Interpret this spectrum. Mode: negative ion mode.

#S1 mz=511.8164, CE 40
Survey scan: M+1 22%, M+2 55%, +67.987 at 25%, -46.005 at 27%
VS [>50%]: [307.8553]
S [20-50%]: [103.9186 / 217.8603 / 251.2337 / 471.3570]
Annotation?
Likely inorganic or metal-containing ion. Retention 1.2 min.

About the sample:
Sample origin: Edwardsiella tarda
Acquired on: Agilent 6470A
Preparation in this study: Cells grown in M9 with or without Arg for 5 h, quenched in cold methanol, extracted with methanol, dried, redissolved in 80% methanol; Vanquish UHPLC with C18 column, Orbitrap MS, Compound Discoverer.
This injection: strain: ATCC 15947; material: Bacterial cells; treatment: control (no arginine); medium: M9 minimal medium; time: 5 h
Title: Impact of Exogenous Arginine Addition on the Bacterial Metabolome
